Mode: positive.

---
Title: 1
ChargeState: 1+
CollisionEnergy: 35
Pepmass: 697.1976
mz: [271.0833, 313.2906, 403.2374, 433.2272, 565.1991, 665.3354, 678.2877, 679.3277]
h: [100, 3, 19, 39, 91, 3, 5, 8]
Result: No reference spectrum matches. Tentative formulas, best first: C23H43N2O18P2+, score 0.35. It comes off at 43.3 min.

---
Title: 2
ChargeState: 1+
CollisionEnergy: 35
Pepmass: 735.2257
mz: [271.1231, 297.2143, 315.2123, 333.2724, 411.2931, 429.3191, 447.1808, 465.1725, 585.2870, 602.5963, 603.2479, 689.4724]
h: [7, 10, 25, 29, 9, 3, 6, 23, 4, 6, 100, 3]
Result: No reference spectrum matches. Tentative formulas, best first: C25H45N4O17P2+, score 0.27. It comes off at 43.0 min.

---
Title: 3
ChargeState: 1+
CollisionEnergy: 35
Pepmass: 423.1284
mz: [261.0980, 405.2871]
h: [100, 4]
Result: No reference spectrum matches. Tentative formulas, best first: C20H23O10+, score 0.80. If right, neutral C20H22O10, [M+H]+. It comes off at 43.9 min.

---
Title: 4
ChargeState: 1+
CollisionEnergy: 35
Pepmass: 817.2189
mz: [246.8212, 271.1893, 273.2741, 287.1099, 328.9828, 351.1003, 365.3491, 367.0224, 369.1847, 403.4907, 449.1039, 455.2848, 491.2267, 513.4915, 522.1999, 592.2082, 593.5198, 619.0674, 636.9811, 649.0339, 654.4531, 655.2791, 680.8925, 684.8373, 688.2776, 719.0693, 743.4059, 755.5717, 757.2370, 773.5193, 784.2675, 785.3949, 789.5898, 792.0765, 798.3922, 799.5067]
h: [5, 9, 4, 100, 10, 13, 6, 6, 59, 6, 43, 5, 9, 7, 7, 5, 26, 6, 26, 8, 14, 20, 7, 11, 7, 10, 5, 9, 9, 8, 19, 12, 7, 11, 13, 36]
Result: Best ion formula, uncertain: C38H41O20+. It comes off at 44.4 min.

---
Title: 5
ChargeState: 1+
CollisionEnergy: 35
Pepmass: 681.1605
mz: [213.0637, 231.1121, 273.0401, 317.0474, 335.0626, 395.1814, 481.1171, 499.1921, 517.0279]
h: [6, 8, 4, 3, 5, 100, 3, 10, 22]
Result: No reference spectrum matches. Tentative formulas, best first: C35H31ClN2NaO9+, score 0.09. It comes off at 44.2 min.

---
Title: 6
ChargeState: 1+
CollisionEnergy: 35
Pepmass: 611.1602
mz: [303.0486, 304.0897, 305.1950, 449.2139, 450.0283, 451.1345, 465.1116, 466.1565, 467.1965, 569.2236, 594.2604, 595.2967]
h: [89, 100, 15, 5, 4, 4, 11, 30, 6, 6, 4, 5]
annotation: ["C15H11O7+", "C23H12O+•", null, null, null, null, null, null, null, null, null, null]
Result: Best ion formula, uncertain: C27H31O16+. (p = 0.70). It comes off at 42.2 min.

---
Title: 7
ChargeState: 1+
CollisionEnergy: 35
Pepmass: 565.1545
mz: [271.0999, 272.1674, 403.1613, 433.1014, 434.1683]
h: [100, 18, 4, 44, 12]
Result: Best ion formula, uncertain: C26H29O14+. This scan alone may not settle the call. It comes off at 45.3 min.

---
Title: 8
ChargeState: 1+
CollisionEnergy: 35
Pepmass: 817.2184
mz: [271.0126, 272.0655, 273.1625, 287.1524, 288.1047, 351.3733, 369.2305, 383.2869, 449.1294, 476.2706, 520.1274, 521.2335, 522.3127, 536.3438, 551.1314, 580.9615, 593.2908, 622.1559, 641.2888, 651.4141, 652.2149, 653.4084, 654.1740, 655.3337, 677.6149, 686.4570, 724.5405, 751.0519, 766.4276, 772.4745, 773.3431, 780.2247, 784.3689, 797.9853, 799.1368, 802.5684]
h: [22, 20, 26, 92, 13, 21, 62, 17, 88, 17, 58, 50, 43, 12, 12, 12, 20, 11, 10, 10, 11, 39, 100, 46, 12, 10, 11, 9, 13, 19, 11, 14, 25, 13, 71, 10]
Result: Best ion formula, uncertain: C38H41O20+. This scan alone may not settle the call. Some main peaks are unassigned, so the spectrum may be mixed. It comes off at 44.5 min.

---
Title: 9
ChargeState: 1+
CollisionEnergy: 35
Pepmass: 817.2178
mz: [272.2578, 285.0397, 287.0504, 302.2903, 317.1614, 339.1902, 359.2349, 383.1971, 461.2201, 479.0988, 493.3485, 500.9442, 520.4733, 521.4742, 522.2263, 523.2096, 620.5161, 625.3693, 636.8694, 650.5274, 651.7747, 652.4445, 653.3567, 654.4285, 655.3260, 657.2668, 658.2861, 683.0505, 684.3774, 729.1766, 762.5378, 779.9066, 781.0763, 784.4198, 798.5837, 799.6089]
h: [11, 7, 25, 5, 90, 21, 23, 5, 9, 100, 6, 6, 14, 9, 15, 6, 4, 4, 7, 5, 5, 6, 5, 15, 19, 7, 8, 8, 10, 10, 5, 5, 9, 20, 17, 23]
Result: Best ion formula, uncertain: C38H41O20+. This scan alone may not settle the call. It comes off at 44.7 min.

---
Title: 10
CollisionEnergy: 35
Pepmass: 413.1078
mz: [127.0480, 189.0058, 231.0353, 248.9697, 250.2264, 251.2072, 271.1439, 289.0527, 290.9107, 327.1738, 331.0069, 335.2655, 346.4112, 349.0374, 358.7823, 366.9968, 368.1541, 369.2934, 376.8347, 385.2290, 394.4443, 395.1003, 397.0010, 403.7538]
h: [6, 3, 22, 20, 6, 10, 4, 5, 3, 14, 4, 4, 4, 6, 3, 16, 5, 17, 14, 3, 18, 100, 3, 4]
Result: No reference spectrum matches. Tentative formulas, best first: C19H17N4O7+, score 0.09. It comes off at 44.7 min.

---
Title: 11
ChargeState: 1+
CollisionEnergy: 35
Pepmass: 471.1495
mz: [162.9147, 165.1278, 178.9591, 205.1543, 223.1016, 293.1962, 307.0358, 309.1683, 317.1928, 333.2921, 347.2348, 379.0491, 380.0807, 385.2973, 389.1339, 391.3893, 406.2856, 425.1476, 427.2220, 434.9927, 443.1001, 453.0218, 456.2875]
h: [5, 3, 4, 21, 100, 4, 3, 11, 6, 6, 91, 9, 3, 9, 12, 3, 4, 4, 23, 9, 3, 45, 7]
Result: Best ion formula, uncertain: C21H27O12+. Some main peaks are unassigned, so the spectrum may be mixed. It comes off at 45.0 min.

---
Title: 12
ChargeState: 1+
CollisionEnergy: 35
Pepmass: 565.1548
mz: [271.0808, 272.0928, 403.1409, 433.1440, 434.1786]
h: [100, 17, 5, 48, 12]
annotation: ["C12H15O7+", null, null, null, null]
Result: Best ion formula, uncertain: C26H29O14+. This scan alone may not settle the call. (p = 0.90). It comes off at 45.2 min.

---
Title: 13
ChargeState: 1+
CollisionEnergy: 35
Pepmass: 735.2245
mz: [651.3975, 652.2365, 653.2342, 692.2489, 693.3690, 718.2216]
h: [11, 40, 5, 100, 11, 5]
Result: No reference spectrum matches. Tentative formulas, best first: C25H45N4O17P2+, score 0.21. It comes off at 43.7 min.

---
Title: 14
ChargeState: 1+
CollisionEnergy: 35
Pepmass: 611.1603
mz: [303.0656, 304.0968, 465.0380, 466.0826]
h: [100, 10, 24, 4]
annotation: ["C19H11O4+", null, null, null]
Result: Best ion formula, uncertain: C27H31O16+. This scan alone may not settle the call. (p = 0.89). It comes off at 42.3 min.

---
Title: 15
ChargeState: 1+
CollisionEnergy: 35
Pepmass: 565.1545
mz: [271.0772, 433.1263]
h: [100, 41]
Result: Best ion formula, uncertain: C26H29O14+. This scan alone may not settle the call. It comes off at 45.3 min.

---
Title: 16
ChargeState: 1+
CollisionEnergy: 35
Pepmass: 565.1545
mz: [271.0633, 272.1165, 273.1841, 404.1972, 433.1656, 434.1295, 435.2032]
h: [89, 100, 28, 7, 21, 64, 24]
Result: Best ion formula, uncertain: C26H29O14+. This scan alone may not settle the call. Some main peaks are unassigned, so the spectrum may be mixed. It comes off at 45.3 min.

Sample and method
Listed for the study as a whole: Petroselinum crispum, blank sample
MS platform: LTQ-FT (Thermo Fisher Scientific)
Run details: treatment: cultivation shelf grown, 15N labeled; cultivar: Paramount; tissue: shoot
Dataset: LC-MS analysis of parsley
